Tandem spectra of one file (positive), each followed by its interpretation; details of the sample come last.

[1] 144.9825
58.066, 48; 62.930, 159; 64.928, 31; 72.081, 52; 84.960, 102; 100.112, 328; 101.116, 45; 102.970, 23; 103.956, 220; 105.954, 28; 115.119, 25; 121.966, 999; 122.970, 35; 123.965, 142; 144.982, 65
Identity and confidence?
Reads as inorganic or metal-containing ion. Retention 4.9 min.

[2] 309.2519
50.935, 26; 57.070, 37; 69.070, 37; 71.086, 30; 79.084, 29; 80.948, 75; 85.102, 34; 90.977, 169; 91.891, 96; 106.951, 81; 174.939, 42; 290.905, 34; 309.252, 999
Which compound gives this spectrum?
Tentative composition C16H34N2NaO2+. Another ion of the same compound would help confirm this. Retention 5.1 min.

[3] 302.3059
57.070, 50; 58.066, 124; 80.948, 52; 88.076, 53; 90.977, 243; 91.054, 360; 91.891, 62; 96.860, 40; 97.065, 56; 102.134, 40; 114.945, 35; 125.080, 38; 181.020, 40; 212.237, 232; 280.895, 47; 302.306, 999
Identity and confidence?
Tentative composition C18H40NO2+. Retention 5.1 min.

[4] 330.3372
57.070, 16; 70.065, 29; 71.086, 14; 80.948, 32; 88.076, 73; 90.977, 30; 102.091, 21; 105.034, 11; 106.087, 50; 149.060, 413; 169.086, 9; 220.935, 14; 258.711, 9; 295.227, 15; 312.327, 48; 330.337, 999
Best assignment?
Ion C20H44NO2+, likely [M+NH4]+ of C20H40O2; structure open. Retention 5.3 min.

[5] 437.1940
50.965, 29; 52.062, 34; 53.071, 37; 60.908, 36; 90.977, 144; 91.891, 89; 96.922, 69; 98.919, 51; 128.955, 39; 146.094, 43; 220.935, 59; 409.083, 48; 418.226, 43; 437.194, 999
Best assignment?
Tentative composition C24H30NaO6+. This scan alone may not settle the call. Retention 4.8 min.

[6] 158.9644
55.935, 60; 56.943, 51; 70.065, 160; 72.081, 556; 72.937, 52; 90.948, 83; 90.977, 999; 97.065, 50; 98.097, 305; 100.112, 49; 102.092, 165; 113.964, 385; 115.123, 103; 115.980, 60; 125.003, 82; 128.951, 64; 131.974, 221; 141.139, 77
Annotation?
Reads as inorganic or metal-containing ion. This scan alone may not settle the call. Retention 4.8 min.

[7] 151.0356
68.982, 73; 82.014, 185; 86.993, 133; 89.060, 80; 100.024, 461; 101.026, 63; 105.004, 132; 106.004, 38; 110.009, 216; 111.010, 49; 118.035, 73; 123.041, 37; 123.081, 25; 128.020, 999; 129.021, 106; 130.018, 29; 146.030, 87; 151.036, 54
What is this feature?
Probably not a sample metabolite as such: magnesium adduct ion, MgC5H7N2O2+. Retention 5.4 min.

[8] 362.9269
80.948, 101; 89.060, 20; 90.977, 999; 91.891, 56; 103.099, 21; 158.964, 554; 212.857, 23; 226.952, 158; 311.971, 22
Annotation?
Reads as inorganic or metal-containing ion. Retention 5.2 min.

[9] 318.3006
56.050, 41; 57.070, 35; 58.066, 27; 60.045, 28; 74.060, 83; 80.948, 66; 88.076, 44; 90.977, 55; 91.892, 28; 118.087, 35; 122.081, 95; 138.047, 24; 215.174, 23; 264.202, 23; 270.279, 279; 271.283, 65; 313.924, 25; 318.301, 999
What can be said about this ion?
Tentatively N,N-bis(2-hydroxyethyl)tetradecan-1-amine oxide, CCCCCCCCCCCCCC[N+]([O-])(CCO)CCO or a related isomer (C18H39NO3, [M+H]+). Class: Organonitrogen compounds. Retention 4.8 min.
Chance of each structure for C18H39NO3 [M+H]+: N,N-bis(2-hydroxyethyl)tetradecan-1-amine oxide, CCCCCCCCCCCCCC[N+]([O-])(CCO)CCO (0.68); something else (0.32)
Peak formulas, by exact mass: 56.050 C3H6N+; 57.070 C4H9+; 58.066 C3H8N+; 60.045 C2H6NO+; 74.060 C3H8NO+; 88.076 C4H10NO+; 118.087 C5H12NO2+; 122.081 C4H12NO3+ (C14H28 lost); 270.279 C17H36NO+ (CH4O2 lost); 318.301 precursor

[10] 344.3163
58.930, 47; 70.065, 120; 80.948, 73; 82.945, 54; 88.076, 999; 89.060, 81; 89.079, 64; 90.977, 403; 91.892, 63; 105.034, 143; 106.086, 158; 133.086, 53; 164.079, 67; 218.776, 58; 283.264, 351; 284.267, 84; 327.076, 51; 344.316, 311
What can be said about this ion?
Tentatively N,N-bis(2-hydroxyethyl)hexadecanamide, CCCCCCCCCCCCCCCC(=O)N(CCO)CCO or a related isomer (C20H41NO3, [M+H]+). Class: Fatty Acyls. Retention 5.4 min.
Chance of each structure for C20H41NO3 [M+H]+: N,N-bis(2-hydroxyethyl)hexadecanamide, CCCCCCCCCCCCCCCC(=O)N(CCO)CCO (0.56); 2-(2-hydroxyethylamino)ethyl hexadecanoate, CCCCCCCCCCCCCCCC(=O)OCCNCCO (in silico) (0.05); something else (0.39)
Peak formulas, by exact mass: 70.065 C4H8N+; 88.076 C4H10NO+; 106.086 C4H12NO2+; 283.264 C18H35O2+ (C2H7NO lost); 344.316 precursor

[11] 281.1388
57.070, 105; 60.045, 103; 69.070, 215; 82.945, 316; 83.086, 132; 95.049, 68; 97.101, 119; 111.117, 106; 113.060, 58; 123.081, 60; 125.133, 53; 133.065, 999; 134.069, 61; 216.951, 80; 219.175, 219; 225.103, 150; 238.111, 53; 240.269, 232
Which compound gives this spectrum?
Tentative composition C15H21O5+. Retention 5.1 min.
Peak formulas, by exact mass: 57.070 C4H9+; 69.070 C5H9+; 83.086 C6H11+ (C9H10O5 lost); 95.049 C6H7O+ (C9H14O4 lost); 97.101 C7H13+ (C8H8O5 lost); 111.117 C8H15+ (C7H6O5 lost); 113.060 C6H9O2+ (C9H12O3 lost); 123.081 C8H11O+ (C7H10O4 lost); 125.133 C9H17+ (C6H4O5 lost); 133.065 C9H9O+ (C6H12O4 lost)

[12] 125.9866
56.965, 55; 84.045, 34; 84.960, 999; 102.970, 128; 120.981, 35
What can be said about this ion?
Probably not a sample metabolite as such: calcium adduct ion, CaC3H4NO2+. Retention 5.2 min.

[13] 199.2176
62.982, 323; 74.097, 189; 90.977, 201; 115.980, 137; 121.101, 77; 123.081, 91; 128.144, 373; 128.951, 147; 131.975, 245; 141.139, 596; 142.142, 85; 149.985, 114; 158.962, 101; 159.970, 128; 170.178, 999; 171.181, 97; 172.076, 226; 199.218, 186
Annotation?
Fragments with one fitting formula: 141.139 C8H17N2+, 128.144 C8H18N+, 74.097 C4H12N+. Candidate ion formulas, none certain: C12H27N2+ 0.19. Retention 5.1 min.

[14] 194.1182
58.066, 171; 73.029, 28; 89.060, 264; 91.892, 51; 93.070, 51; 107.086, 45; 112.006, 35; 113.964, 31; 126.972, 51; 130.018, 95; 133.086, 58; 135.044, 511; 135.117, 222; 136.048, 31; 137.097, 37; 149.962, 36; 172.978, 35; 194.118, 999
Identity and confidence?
Tentative composition C11H16NO2+. Retention 5.4 min.
Chance of each structure for C11H16NO2 [M]+: (3-carboxyphenyl)methyl-trimethylazanium, C[N+](C)(C)Cc1cccc(C(=O)O)c1 (0.38); (4-carboxyphenyl)methyl-trimethylazanium, C[N+](C)(C)Cc1ccc(C(=O)O)cc1 (0.05); something else (0.57)
Peak formulas, by exact mass: 58.066 C3H8N+ (C8H8O2 lost); 73.029 C3H5O2+ (C8H11N lost); 93.070 C7H9+ (C4H7NO2 lost); 107.086 C8H11+ (C3H5NO2 lost); 135.044 C8H7O2+ (C3H9N lost); 135.117 C10H15+ (CHNO2 lost); 137.097 C9H13O+ (C2H3NO lost); 194.118 precursor

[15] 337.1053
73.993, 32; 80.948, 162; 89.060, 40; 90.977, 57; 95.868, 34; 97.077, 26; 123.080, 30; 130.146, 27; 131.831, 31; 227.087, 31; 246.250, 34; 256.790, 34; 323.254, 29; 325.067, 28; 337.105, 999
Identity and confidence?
Tentative composition C18H18NaO5+. Another ion of the same compound would help confirm this. Retention 5.0 min.

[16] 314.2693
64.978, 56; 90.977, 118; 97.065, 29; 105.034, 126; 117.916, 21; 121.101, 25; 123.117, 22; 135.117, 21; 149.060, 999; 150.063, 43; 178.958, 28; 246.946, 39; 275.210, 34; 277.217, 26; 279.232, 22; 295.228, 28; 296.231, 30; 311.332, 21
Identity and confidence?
Composition C18H36NO3+; not identified further. Retention 5.1 min.

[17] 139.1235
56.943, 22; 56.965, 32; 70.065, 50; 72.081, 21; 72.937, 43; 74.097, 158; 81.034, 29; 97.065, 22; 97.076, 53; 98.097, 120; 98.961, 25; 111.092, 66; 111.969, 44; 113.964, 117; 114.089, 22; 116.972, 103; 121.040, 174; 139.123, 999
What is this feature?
Tentative composition C8H15N2+. This scan alone may not settle the call. Retention 5.2 min.

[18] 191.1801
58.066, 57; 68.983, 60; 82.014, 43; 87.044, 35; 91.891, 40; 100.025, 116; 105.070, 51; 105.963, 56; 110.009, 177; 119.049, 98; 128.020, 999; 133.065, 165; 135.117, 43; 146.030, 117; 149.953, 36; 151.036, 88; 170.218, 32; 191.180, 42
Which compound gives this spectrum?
Composition C14H23+; not identified further. This scan alone may not settle the call. Some main peaks are unassigned, so the spectrum may be mixed. Retention 4.9 min.

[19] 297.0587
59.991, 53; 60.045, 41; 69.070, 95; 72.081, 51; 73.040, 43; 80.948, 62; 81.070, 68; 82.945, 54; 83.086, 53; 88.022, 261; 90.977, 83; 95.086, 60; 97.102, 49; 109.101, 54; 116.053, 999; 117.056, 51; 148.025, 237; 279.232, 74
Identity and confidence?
Fragments with one fitting formula: 95.086 C7H11+, 83.086 C6H11+, 81.070 C6H9+, 72.081 C4H10N+, 69.070 C5H9+. Retention 5.4 min.

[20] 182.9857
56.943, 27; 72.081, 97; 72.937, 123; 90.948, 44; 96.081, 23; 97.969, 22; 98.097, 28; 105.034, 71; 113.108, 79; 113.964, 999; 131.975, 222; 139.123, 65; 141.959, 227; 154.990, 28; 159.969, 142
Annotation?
Reads as inorganic or metal-containing ion. Retention 4.8 min.

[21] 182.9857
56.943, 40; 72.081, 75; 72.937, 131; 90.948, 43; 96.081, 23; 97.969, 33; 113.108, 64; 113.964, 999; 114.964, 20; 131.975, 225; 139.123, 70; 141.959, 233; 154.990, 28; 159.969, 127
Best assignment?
Reads as inorganic or metal-containing ion. Retention 5.3 min.

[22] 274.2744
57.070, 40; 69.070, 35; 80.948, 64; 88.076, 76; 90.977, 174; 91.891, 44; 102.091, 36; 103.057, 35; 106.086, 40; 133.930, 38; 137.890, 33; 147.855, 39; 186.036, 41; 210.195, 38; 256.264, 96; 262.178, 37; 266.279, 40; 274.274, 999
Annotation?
Composition C16H36NO2+; not identified further. This scan alone may not settle the call. Retention 5.2 min.

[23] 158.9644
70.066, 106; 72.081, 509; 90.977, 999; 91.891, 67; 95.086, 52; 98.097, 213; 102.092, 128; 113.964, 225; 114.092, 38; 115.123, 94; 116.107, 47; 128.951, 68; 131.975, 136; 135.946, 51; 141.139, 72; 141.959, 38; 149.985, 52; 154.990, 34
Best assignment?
Reads as inorganic or metal-containing ion. This scan alone may not settle the call. Retention 5.3 min.

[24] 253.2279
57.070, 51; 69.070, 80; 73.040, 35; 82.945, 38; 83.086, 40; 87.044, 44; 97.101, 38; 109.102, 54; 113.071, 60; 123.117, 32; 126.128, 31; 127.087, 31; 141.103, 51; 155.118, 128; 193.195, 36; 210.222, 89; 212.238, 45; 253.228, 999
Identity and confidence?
Tentative composition C15H29N2O+. This scan alone may not settle the call. Retention 5.1 min.
Peak formulas, by exact mass: 57.070 C4H9+ (C11H20N2O lost); 69.070 C5H9+ (C10H20N2O lost); 73.040 C2H5N2O+ (C13H24 lost); 83.086 C6H11+ (C9H18N2O lost); 97.101 C7H13+ (C8H16N2O lost); 109.102 C8H13+ (C7H16N2O lost); 113.071 C5H9N2O+ (C10H20 lost); 123.117 C9H15+ (C6H14N2O lost); 126.128 C8H16N+ (C7H13NO lost); 127.087 C6H11N2O+ (C9H18 lost); 141.103 C7H13N2O+ (C8H16 lost); 155.118 C8H15N2O+ (C7H14 lost); 193.195 C14H25+ (CH4N2O lost); 210.222 C14H28N+ (HNCO lost); 253.228 precursor

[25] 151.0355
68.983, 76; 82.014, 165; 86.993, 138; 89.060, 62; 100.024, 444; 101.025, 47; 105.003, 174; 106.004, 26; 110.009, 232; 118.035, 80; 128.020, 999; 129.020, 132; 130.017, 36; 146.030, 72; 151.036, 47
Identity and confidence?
Probably not a sample metabolite as such: magnesium adduct ion, MgC5H7N2O2+. Retention 4.9 min.

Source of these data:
Sample origin: Homo sapiens
MS platform: Q Exactive
Material: serum
Project: U19 T1000 Serum Untargeted Metabolomics
Tags: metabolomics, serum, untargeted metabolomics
